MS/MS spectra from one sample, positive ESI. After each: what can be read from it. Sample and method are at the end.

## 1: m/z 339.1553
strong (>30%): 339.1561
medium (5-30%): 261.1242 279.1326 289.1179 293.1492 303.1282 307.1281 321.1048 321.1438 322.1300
No annotation. It comes off at 198 s.

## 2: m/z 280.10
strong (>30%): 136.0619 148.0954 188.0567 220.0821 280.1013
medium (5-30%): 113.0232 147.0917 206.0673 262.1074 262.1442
Small ions: 136.0619 C5H6N5+, 113.0232 C5H5O3+. Commonly read as 136.0619 (protonated adenine), though other structures fit. It comes off at 195 s.

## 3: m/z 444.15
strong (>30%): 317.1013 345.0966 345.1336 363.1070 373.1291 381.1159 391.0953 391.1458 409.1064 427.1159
Not annotated. It comes off at 197 s.

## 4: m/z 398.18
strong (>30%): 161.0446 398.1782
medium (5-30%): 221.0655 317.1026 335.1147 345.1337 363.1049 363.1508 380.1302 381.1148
Small ions: 161.0446 C6H9O5+. It comes off at 197 s.

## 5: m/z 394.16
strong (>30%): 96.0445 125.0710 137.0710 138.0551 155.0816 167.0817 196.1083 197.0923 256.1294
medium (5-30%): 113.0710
Small ions: 167.0817 C8H11N2O2+, 155.0816 C7H11N2O2+, 138.0551 C7H8NO2+, 137.0710 C7H9N2O+, 125.0710 C6H9N2O+, 113.0710 C5H9N2O+, 96.0445 C5H6NO+. It comes off at 200 s.

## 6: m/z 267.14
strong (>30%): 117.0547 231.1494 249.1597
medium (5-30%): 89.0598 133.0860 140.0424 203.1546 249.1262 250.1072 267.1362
Small ions: 89.0598 C4H9O2+. Commonly read as 89.0598 (polyethylene glycol unit), though other structures fit. It comes off at 202 s.

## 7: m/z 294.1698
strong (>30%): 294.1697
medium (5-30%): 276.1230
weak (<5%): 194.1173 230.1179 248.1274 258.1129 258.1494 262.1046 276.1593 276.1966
Not annotated. It comes off at 197 s.

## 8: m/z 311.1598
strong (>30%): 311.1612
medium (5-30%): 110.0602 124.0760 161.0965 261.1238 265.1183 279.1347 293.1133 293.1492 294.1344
Small ions: 124.0760 C7H10NO+, 110.0602 C6H8NO+. It comes off at 194 s.

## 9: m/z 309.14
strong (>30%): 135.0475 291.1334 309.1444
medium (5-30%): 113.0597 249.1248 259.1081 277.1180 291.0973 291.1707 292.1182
No confident match or formula. It comes off at 194 s.

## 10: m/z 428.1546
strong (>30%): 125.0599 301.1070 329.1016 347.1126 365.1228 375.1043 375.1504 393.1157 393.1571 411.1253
Small ions: 125.0599 C7H9O2+. It comes off at 194 s.

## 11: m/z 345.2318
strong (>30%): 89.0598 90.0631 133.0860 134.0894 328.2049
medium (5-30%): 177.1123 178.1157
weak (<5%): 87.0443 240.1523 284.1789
Likely heptaethylene glycol, OCCOCCOCCOCCOCCOCCOCCO (C14H30O8, [M+NH4]+). Class: Organooxygen compounds. The selected precursor is its M+1 isotope peak. Estimated probability 0.89. It comes off at 196 s.

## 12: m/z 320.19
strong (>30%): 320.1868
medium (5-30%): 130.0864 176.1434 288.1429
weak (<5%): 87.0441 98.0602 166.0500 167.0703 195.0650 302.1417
Small ions: 130.0864 C6H12NO2+, 98.0602 C5H8NO+, 87.0441 C4H7O2+. It comes off at 198 s.

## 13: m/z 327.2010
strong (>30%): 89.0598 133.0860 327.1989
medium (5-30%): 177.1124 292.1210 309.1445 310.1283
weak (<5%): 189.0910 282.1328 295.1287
Small ions: 133.0860 C6H13O3+, 89.0598 C4H9O2+. Commonly read as 133.0860 (polyethylene glycol unit), 89.0598 (polyethylene glycol unit), though other structures fit. It comes off at 195 s.

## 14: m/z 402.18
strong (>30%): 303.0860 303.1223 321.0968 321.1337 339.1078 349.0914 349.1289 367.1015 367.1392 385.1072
Reads as metal adduct ion. Estimated probability 0.85. It comes off at 196 s.

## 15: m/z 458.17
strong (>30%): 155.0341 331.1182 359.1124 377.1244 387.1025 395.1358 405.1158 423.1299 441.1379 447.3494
Small ions: 155.0341 C7H7O4+. It comes off at 195 s.

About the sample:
Source given for the study: environmental samples
MS platform: Q Exactive
Extract: solid-phase extraction (PPL)
Setting: coral reef, Moorea
Material: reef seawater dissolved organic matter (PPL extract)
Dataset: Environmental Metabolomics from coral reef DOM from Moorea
